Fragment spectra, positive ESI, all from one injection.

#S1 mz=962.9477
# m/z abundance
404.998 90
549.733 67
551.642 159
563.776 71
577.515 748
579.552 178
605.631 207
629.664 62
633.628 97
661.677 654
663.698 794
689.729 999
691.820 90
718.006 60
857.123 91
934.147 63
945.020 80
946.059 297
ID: Ion formula probably C62H124NO5+. A better scan would help confirm this. Retention 76.5 min.

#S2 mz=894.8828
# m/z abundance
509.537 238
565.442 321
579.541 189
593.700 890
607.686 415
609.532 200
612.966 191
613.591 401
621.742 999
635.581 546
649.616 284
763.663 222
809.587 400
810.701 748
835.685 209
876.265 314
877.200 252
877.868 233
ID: Ion formula probably C57H116NO5+. Much of the strong signal is not assigned to this ion. Retention 76.5 min.

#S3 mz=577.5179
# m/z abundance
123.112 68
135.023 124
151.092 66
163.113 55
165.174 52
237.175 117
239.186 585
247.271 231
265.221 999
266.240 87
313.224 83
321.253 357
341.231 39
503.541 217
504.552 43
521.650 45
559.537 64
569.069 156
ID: Ion formula probably C37H69O4+. Much of the strong signal is not assigned to this ion. Retention 76.6 min.

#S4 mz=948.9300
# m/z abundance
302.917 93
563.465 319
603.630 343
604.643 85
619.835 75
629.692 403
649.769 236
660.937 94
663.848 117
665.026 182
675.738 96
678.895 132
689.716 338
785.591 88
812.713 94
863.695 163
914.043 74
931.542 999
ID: Ion formula probably C61H122NO5+. Retention 76.6 min.

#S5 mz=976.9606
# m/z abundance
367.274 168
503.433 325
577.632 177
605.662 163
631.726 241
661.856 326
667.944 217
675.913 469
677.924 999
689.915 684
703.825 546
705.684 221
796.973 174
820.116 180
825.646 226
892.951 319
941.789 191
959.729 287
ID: Ion formula probably C63H126NO5+. A better scan would help confirm this. Retention 76.7 min.

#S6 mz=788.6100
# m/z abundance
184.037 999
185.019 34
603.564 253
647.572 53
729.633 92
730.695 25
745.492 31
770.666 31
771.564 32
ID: Likely formula C44H86NO8P ([M+H]+, ion C44H87NO8P+). A better scan would help confirm this. (p = 0.71). Retention 76.8 min.
Peak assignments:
m/z 184.037 C4H11NO5P+
m/z 647.572 C38H80O5P+

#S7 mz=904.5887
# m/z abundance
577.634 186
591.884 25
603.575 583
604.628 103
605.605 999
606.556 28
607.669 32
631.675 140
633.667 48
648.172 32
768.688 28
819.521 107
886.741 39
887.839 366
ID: Ion formula probably C47H87NO13P+. (p = 0.73). Retention 76.8 min.
Peak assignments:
m/z 603.575 C43H73N+•
m/z 605.605 C44H77+
m/z 631.675 C44H87O+
m/z 819.521 C46H76O10P+

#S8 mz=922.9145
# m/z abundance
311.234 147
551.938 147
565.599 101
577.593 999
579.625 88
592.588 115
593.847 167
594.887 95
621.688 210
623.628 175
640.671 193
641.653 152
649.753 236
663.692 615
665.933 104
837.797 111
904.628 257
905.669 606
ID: Ion formula probably C59H120NO5+. A better scan would help confirm this. Retention 76.8 min.

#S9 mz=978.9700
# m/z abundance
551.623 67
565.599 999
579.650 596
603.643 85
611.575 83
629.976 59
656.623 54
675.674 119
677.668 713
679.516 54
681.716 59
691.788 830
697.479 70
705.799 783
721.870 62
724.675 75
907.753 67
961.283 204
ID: Ion formula probably C63H126NO5+. What was isolated is the M+2 isotope of that ion. Retention 77.0 min.

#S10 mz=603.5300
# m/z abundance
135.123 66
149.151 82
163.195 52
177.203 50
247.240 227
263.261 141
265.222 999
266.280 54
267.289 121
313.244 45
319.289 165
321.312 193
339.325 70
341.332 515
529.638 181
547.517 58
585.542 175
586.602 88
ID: Ion formula probably C39H71O4+. A better scan would help confirm this. Much of the strong signal is not assigned to this ion. Retention 77.0 min.

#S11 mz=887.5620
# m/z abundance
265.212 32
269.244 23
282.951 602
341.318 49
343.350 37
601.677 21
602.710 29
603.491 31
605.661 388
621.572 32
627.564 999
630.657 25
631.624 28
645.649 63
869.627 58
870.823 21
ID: Likely formula C45H85O13P ([M+Na]+, ion C45H85NaO13P+). A better scan would help confirm this. (p = 0.86). Retention 77.2 min.

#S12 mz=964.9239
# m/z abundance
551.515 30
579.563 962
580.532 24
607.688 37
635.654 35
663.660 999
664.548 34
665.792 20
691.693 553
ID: Ion formula probably C61H122NO6+. Retention 77.3 min.
Peak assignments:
m/z 663.660 C44H87O3+
m/z 691.693 C46H91O3+

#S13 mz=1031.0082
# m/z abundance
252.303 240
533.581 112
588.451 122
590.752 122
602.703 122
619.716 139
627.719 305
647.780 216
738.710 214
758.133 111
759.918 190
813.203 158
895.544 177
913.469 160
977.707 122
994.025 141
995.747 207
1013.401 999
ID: Ion formula probably C67H132NO5+. Much of the strong signal is not assigned to this ion. Retention 77.3 min.

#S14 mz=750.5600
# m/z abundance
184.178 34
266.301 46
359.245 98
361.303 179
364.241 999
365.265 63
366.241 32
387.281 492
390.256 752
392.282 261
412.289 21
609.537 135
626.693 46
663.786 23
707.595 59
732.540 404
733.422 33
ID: Ion formula probably C40H81NO9P+. A better scan would help confirm this. (p = 0.73). Retention 77.4 min.
Peak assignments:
m/z 609.537 C38H74O3P+

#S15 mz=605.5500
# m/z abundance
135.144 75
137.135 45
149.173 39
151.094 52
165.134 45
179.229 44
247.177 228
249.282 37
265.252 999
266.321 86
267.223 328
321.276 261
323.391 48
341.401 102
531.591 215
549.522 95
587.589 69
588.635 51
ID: Ion formula probably C39H73O4+. (p = 0.84). Retention 77.5 min.
Peak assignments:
m/z 265.252 C18H33O+
m/z 321.276 C21H37O2+
m/z 549.522 C36H69O3+

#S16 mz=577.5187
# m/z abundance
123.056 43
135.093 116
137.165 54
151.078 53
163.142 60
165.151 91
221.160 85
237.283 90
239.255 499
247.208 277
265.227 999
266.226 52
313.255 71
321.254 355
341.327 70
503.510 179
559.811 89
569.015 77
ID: Ion formula probably C37H69O4+. A better scan would help confirm this. Retention 77.6 min.

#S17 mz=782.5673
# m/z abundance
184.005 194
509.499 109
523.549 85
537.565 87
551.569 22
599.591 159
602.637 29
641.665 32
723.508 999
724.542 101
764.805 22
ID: Ion formula C44H81NO8P+; adduct and structure open. Much of the strong signal is not assigned to this ion. Retention 77.7 min.

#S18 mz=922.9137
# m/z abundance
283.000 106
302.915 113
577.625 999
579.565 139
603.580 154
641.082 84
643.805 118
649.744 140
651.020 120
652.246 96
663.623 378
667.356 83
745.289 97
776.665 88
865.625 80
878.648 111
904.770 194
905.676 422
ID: Ion formula probably C59H120NO5+. A better scan would help confirm this. Retention 77.8 min.

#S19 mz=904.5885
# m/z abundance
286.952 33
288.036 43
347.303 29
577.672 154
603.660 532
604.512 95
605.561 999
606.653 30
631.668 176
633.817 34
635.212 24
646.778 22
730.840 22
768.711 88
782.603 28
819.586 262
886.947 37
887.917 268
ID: Ion formula probably C47H87NO13P+. Retention 77.9 min.

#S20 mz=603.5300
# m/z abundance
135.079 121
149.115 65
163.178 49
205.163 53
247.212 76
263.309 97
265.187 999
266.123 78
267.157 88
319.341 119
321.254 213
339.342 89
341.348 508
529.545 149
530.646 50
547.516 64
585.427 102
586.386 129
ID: Ion formula probably C39H71O4+. A better scan would help confirm this. Much of the strong signal is not assigned to this ion. Retention 78.1 min.

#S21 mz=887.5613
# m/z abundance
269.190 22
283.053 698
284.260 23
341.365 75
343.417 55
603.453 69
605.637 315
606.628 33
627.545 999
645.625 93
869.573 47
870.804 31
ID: Tentatively the lipid PI 38:4 (C47H83O13P, [M+H]+). (p = 0.66). Retention 78.2 min.
Peak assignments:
m/z 603.453 C37H64O4P+

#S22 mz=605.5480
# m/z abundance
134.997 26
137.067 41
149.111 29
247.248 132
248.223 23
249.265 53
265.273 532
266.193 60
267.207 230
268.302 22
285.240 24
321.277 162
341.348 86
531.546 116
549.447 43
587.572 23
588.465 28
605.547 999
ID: Ion formula C39H73O4+; adduct and structure open. A better scan would help confirm this. Retention 78.5 min.

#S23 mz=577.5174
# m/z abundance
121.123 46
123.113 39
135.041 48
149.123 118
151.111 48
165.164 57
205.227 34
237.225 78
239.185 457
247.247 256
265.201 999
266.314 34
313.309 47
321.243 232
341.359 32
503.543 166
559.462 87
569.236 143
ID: Ion formula C37H69O4+; adduct and structure open. A better scan would help confirm this. Much of the strong signal is not assigned to this ion. Retention 78.7 min.

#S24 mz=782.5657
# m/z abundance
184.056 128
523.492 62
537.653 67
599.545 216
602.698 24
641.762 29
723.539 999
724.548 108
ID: Ion formula probably C44H81NO8P+. A better scan would help confirm this. Retention 78.7 min.

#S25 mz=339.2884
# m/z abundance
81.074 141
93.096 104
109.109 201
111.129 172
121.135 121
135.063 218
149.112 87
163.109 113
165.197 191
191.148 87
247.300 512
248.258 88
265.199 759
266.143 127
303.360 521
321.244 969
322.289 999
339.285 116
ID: Ion formula probably C21H39O3+. Much of the strong signal is not assigned to this ion. Retention 78.8 min.

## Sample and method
Sample origin: Homo sapiens
Acquired on: LTQ Orbitrap Velos
Preparation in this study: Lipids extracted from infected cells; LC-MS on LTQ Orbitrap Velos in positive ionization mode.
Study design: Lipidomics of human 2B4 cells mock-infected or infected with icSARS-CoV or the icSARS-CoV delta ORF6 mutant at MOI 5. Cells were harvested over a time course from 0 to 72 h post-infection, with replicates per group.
Material: cells
Time: 12 h post-infection
Method: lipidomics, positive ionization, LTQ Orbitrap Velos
Dose: MOI 5
Treatment: icSARS-CoV infection
Strain: 2B4
Dataset: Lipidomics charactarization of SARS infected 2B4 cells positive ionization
